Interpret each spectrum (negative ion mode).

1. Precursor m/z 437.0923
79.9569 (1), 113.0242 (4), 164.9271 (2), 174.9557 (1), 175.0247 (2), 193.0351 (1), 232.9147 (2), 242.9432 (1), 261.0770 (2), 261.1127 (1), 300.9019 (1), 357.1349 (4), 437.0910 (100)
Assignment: Precursor loses SO3 to 357.1349. Small ions: 113.0242 C5H5O3-. Often a marker: 113.0242 (hexuronic acid or hexose fragment); isomers are possible. Formula candidates: C20H21O9S- (score 0.41, explains 73%). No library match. Energy setting: 20.

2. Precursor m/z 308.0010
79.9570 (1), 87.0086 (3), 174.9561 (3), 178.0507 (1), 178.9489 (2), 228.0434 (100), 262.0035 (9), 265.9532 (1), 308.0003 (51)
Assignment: Precursor loses SO3 to 228.0434. Formula candidates: C9H11NO7PS- (score 0.68, explains 80%). If right, neutral C9H12NO7PS, [M-H]-. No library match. Energy setting: 20.

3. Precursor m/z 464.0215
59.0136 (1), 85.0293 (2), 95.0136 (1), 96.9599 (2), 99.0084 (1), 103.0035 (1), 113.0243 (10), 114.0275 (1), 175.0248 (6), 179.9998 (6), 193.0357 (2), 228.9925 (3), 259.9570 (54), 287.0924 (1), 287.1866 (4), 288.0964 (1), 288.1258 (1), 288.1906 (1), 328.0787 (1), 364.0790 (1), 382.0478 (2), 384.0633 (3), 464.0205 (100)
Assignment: Best ion formula, uncertain: C16H13F3N3O6S2-. (p = 0.67). Energy setting: 20.
Peak assignments: 382.0478 = C16H11F3N3O3S- (loss of H2O3S) | 384.0633 = C16H13F3N3O3S- (loss of SO3) | 464.0205 = C16H13F3N3O6S2- (precursor)

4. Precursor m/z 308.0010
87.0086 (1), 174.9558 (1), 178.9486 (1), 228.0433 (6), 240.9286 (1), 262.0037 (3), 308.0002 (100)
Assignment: Precursor loses SO3 to 228.0433. Small ions: 87.0086 C3H3O3-. Formula candidates: C9H11NO7PS- (score 0.45, explains 68%). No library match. Energy setting: 10.

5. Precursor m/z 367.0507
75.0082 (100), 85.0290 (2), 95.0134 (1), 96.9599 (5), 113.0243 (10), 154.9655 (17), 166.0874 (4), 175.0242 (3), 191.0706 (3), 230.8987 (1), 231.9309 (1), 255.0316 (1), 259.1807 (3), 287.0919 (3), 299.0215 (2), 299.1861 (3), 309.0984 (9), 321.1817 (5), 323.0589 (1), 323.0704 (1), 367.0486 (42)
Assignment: Formula candidates: C16H15O8S- (score 0.69, explains 71%). If right, neutral C16H16O8S, [M-H]-. If C16H15O8S-: fragment formulas: 154.9655 C2H3O6S-, 113.0243 C5H5O3-, 96.9599 HO4S-, 75.0082 C2H3O3-. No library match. Energy setting: 20.

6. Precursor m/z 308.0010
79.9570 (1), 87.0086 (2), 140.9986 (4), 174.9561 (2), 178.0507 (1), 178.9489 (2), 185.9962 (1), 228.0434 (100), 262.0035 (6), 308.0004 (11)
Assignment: Precursor loses SO3 to 228.0434. Formula candidates: C9H11NO7PS- (score 0.68, explains 82%). If right, neutral C9H12NO7PS, [M-H]-. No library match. Energy setting: 25.

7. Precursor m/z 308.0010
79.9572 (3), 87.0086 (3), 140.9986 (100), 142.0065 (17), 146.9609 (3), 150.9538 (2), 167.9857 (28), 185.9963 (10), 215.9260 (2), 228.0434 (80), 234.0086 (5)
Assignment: Precursor loses SO3 to 228.0434. Formula candidates: C9H11NO7PS- (score 0.60, explains 89%). If right, neutral C9H12NO7PS, [M-H]-. If C9H11NO7PS-: assigned ions: 228.0434 C9H11NO4P-, 185.9963 C6H5NO4P-. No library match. Energy setting: 40.

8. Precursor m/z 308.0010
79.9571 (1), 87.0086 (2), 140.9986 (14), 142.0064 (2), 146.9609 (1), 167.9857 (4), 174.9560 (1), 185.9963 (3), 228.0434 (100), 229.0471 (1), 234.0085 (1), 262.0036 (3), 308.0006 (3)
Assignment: Precursor loses SO3 to 228.0434. Formula candidates: C9H11NO7PS- (score 0.88, explains 88%). If right, neutral C9H12NO7PS, [M-H]-. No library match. Energy setting: 30.

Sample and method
Species named by the depositors: Homo sapiens
Study: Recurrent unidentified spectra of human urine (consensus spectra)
